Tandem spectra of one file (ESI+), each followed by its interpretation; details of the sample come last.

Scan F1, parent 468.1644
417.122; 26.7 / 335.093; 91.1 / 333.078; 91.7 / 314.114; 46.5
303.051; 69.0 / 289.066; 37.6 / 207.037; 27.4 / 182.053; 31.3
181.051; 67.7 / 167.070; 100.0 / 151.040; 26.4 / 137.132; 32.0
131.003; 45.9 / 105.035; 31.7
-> Best ion formula, uncertain: C23H27NNaO8+. Another ion of the same compound would help confirm this. Retention time: 4.5 min.

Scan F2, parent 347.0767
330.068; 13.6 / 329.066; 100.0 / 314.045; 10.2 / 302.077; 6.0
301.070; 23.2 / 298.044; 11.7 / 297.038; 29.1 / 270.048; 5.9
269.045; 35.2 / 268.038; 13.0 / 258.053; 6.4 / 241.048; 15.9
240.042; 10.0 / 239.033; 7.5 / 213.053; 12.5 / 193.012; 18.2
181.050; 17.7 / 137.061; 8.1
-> C17H15O8+; most likely C17H14O8 as [M+H]+. No structure assigned. Estimated probability 0.85. Retention time: 4.0 min.
Peak assignments: 329.066 C17H13O7+ | 301.070 C16H13O6+ | 297.038 C16H9O6+ | 269.045 C15H9O5+ | 268.038 C15H8O5+• | 240.042 C14H8O4+• | 193.012 C9H5O5+ | 181.050 C9H9O4+ | 137.061 C8H9O2+

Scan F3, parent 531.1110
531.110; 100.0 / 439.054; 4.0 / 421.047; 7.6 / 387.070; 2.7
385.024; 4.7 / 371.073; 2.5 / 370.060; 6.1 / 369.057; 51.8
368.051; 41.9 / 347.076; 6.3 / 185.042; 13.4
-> [M+Na]+ of C23H24O13; probably Syringetin-3-O-glucoside, COc1cc(-c2oc3cc(O)cc(O)c3c(=O)c2OC2OC(CO)C(O)C(O)C2O)cc(OC)c1O or a near isomer. Estimated probability 0.79. Retention time: 4.2 min.
Peak assignments: 531.110 C23H24NaO13+ precursor | 387.070 C19H15O9+ | 371.073 C17H16NaO8+ | 369.057 C17H14NaO8+ | 368.051 C17H13NaO8+• | 347.076 C17H15O8+ | 185.042 C6H10NaO5+

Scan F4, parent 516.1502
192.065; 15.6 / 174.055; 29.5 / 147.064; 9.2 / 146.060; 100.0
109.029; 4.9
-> Candidate ion formulas, none certain: C17H30N3O13S+ (score 0.42, explains 97%). Retention time: 4.2 min.

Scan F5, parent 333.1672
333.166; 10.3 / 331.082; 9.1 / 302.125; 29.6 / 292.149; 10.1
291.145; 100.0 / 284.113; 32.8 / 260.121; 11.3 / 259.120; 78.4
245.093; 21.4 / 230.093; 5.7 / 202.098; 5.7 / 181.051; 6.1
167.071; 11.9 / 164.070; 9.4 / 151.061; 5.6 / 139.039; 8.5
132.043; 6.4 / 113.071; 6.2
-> Best ion formula, uncertain: C15H21N6O3+. Estimated probability 0.71. Retention time: 3.7 min.
Peak assignments: 333.166 C15H21N6O3+ precursor | 302.125 C14H16N5O3+ | 291.145 C14H19N4O3+ | 259.120 C13H15N4O2+ | 245.093 C13H13N2O3+ | 230.093 C12H12N3O2+ | 167.071 C9H11O3+ | 151.061 C6H7N4O+ | 139.039 C7H7O3+ | 113.071 C5H9N2O+

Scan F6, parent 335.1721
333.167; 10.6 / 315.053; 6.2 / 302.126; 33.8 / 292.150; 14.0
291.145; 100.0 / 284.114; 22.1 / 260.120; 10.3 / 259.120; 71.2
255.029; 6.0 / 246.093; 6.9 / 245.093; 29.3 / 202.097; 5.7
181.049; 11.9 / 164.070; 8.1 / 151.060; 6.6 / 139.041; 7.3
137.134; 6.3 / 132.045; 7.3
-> C16H23N4O4+; most likely C16H22N4O4 as [M+H]+. No structure assigned. This scan alone may not settle the call. Estimated probability 0.75. Retention time: 3.7 min.
Peak assignments: 302.126 C16H18N2O4+• | 291.145 C14H19N4O3+ | 284.114 C16H16N2O3+• | 259.120 C13H15N4O2+ | 245.093 C13H13N2O3+ | 202.097 C11H12N3O+ | 181.049 C9H9O4+ | 164.070 C9H10NO2+ | 132.045 C8H6NO+
Candidates for C16H22N4O4 [M+H]+, with the chance of each: COc1cc(C=CC(=O)NC2CCCN2C(=N)N)cc(OC)c1O (in silico), p=0.11 | something else, p=0.89

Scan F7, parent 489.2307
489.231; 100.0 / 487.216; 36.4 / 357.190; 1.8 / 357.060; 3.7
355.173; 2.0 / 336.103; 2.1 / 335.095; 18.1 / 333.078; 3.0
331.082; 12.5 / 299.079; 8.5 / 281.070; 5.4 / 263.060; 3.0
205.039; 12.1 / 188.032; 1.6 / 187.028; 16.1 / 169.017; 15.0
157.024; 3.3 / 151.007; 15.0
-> The ion is C21H38NaO11+. This scan alone may not settle the call. Retention time: 3.8 min.

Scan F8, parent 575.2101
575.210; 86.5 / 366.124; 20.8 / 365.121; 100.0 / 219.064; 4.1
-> C27H36NaO12+; most likely C27H36O12 as [M+Na]+. No structure assigned. Estimated probability 0.87. Retention time: 4.5 min.
Peak assignments: 575.210 C27H36NaO12+ precursor | 365.121 C16H22NaO8+ | 219.064 C12H11O4+
Candidates for C27H36O12 [M+Na]+, with the chance of each: COc1cc(C2Oc3cc(CCCOC4OC(C)C(O)C(O)C4O)cc(OC)c3OC2CO)cc(OC)c1O, p=0.21 | something else, p=0.79

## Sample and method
Source given for the study: food metagenome
Instrument: maXis
Preparation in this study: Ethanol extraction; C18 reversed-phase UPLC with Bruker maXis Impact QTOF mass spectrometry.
Method: C18 RP-UPLC, Bruker maXis Impact QTOF
Material: food
Extract: ethanol
Study: ONR - Human Diet - QTOF
Repository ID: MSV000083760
